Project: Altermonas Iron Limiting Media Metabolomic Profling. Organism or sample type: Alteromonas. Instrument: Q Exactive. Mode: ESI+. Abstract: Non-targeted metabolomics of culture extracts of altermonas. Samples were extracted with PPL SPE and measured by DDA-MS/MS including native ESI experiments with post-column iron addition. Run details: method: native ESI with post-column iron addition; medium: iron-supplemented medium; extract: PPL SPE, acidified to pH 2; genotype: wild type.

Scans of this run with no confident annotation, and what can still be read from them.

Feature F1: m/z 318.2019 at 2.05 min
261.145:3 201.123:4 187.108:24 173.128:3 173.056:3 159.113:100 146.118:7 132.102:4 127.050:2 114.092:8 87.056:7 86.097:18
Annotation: Likely formula C14H27N3O5 ([M+H]+, ion C14H28N3O5+).
Structure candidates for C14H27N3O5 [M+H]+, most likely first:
- Ser-Val-Leu, CC(C)CC(NC(=O)C(NC(=O)C(N)CO)C(C)C)C(=O)O: 0.25
- Ser-Val-Ile, CCC(C)C(NC(=O)C(NC(=O)C(N)CO)C(C)C)C(=O)O: 0.12
- not listed: 0.63

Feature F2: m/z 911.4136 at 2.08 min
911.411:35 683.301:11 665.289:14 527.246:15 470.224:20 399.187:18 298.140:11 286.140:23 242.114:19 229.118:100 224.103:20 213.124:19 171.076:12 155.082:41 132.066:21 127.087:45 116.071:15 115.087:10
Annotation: By mass alone: 171.076 C7H11N2O3+, 155.082 C7H11N2O2+, 132.066 C5H10NO3+, 127.087 C6H11N2O+, 116.071 C5H10NO2+. Formula: undetermined. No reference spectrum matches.

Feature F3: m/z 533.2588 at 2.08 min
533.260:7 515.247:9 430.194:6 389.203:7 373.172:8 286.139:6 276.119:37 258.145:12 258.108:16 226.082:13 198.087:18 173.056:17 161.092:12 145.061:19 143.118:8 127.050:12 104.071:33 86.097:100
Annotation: By mass alone: 173.056 C6H9N2O4+, 145.061 C5H9N2O3+, 127.050 C5H7N2O2+, 104.071 C4H10NO2+, 86.097 C5H12N+. Commonly read as 86.097 (leucine or isoleucine immonium), though other structures fit. Formula: undetermined. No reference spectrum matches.

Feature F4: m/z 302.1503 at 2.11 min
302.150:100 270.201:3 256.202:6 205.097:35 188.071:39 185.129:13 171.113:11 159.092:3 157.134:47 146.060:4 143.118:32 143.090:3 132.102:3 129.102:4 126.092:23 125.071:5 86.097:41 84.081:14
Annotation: Composition C16H20N3O3+; not identified further.

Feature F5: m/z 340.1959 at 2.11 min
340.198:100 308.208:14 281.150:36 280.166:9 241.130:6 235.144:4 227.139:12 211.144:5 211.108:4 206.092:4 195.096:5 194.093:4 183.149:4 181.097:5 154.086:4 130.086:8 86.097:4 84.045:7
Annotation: By mass alone: 154.086 C8H12NO2+, 130.086 C6H12NO2+, 86.097 C5H12N+, 84.045 C4H6NO+. Commonly read as 84.045 (glutamate or glutamine fragment), though other structures fit. Formula: undetermined. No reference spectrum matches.

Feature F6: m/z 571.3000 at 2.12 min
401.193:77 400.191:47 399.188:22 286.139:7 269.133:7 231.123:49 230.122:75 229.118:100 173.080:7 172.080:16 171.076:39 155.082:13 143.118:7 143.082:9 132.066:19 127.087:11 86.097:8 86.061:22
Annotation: Best ion formula, uncertain: C25H41N6O9+. What was isolated is the M+2 isotope of that ion.

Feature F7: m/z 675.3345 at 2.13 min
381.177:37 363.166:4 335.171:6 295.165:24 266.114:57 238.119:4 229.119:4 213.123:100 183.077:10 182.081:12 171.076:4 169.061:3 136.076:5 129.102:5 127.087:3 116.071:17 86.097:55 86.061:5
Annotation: By mass alone: 116.071 C5H10NO2+, 86.097 C5H12N+. Commonly read as 86.097 (leucine or isoleucine immonium), though other structures fit. Formula: undetermined. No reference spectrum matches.

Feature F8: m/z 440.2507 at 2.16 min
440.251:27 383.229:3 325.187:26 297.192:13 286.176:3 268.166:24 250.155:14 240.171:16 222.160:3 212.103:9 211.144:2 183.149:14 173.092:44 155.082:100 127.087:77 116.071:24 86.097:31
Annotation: [M+H]+ of C20H33N5O6; a weak lead is CC(C)CC(NC(=O)C1CCCN1C(=O)CN)C(=O)NCC(=O)N1CCCC1C(=O)O or something close to it.
Structure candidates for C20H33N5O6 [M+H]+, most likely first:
- CC(C)CC(NC(=O)C1CCCN1C(=O)CN)C(=O)NCC(=O)N1CCCC1C(=O)O: 0.56
- CCC(C)C(NC(=O)C1CCCN1C(=O)CN)C(=O)NCC(=O)N1CCCC1C(=O)O: 0.14
- not listed: 0.30

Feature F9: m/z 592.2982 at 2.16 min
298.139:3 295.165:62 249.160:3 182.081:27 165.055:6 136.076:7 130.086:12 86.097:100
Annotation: By mass alone: 136.076 C8H10NO+, 130.086 C6H12NO2+, 86.097 C5H12N+. Commonly read as 86.097 (leucine or isoleucine immonium), though other structures fit. Formula: undetermined. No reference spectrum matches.

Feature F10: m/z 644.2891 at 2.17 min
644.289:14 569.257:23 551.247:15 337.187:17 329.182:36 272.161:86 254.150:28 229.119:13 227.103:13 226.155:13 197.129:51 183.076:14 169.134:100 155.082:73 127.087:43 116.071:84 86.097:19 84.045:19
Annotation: Mass differences fit C2H5NO2 to 569.257. By mass alone: 169.134 C9H17N2O+, 155.082 C7H11N2O2+, 127.087 C6H11N2O+, 116.071 C5H10NO2+, 86.097 C5H12N+. Commonly read as 86.097 (leucine or isoleucine immonium), though other structures fit. Formula: undetermined. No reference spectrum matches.

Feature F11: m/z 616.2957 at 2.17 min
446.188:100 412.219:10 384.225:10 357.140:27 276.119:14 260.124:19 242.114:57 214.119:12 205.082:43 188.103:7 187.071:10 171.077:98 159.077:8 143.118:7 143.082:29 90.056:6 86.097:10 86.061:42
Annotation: Likely formula C25H41N7O11 ([M+H]+, ion C25H42N7O11+). This scan alone may not settle the call.

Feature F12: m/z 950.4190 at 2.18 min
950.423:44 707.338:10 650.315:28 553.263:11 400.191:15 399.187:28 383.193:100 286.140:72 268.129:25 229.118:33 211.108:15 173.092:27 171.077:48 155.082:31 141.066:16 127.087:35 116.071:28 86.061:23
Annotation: By mass alone: 173.092 C7H13N2O3+, 171.077 C7H11N2O3+, 155.082 C7H11N2O2+, 127.087 C6H11N2O+, 116.071 C5H10NO2+. Formula: undetermined. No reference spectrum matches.

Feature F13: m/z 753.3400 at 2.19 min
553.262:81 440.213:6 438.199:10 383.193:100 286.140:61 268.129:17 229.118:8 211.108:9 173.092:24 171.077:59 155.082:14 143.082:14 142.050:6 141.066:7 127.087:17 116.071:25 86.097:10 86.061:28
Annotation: Best ion formula, uncertain: C32H49N8O13+.

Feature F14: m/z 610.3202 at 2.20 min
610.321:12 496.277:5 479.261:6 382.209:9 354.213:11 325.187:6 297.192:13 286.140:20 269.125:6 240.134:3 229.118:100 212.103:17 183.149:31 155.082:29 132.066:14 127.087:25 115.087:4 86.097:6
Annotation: Likely formula C27H43N7O9 ([M+H]+, ion C27H44N7O9+). Class: Polypeptides.

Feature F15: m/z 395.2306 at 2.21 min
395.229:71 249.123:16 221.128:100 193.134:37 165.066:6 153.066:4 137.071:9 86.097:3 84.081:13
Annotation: By mass alone: 137.071 C7H9N2O+, 84.081 C5H10N+. Formula candidates: C19H31N4O5+ 0.36. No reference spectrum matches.

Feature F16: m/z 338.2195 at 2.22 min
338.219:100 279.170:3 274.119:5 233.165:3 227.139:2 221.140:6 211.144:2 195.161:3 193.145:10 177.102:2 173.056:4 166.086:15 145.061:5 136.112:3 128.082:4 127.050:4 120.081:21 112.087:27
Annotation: Likely formula C16H27N5O3 ([M+H]+, ion C16H28N5O3+). This scan alone may not settle the call.

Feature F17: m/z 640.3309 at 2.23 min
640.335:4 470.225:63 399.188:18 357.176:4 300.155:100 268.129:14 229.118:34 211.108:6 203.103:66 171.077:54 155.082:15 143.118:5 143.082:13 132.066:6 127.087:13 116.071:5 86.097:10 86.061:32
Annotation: Best ion formula, uncertain: C28H46N7O10+.

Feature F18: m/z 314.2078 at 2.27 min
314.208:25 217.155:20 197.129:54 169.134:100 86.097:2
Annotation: [M+H]+ of C15H27N3O4; a weak lead is Pro-Val-Val, CC(C)C(NC(=O)C(NC(=O)C1CCCN1)C(C)C)C(=O)O or something close to it.
Structure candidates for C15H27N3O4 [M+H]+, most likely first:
- Pro-Val-Val, CC(C)C(NC(=O)C(NC(=O)C1CCCN1)C(C)C)C(=O)O: 0.61
- not listed: 0.39

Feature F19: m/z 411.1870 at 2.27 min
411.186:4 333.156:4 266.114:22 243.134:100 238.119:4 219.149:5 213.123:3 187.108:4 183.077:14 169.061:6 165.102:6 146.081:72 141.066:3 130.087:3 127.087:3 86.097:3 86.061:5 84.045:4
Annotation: By mass alone: 169.061 C7H9N2O3+, 165.102 C9H13N2O+, 146.081 C6H12NO3+. Formula: undetermined. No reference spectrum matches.

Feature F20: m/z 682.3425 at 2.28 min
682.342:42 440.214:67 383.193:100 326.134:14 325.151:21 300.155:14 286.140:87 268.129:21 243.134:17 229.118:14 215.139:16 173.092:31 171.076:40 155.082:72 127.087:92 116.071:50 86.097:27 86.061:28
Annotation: By mass alone: 173.092 C7H13N2O3+, 171.076 C7H11N2O3+, 155.082 C7H11N2O2+, 127.087 C6H11N2O+, 116.071 C5H10NO2+. Formula: undetermined. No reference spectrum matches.

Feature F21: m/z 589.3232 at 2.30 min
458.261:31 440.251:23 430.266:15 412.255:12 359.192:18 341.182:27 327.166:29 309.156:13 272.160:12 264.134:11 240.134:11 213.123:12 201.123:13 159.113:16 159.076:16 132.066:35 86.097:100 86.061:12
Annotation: By mass alone: 159.113 C7H15N2O2+, 159.076 C6H11N2O3+, 132.066 C5H10NO3+, 86.097 C5H12N+, 86.061 C4H8NO+. Commonly read as 86.097 (leucine or isoleucine immonium), though other structures fit. Formula: undetermined. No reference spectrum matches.

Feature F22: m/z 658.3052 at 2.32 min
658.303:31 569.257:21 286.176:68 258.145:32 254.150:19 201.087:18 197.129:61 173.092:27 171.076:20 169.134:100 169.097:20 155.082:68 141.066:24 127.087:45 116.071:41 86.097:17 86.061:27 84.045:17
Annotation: Likely formula C27H43N7O12 ([M+H]+, ion C27H44N7O12+). This scan alone may not settle the call.

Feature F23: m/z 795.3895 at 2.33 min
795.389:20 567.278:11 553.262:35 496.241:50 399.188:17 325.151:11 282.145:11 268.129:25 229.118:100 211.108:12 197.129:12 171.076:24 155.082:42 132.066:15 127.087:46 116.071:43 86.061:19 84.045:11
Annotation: Best ion formula, uncertain: C35H55N8O13+.

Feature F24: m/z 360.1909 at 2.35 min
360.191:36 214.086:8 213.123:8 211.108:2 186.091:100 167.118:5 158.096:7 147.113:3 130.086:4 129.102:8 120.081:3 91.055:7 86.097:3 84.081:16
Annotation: Best ion formula, uncertain: C19H26N3O4+.

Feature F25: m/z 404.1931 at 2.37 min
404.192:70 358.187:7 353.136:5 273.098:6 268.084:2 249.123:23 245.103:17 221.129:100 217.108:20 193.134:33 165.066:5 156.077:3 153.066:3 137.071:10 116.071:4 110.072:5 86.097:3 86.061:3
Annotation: Likely formula C19H25N5O5 ([M+H]+, ion C19H26N5O5+).
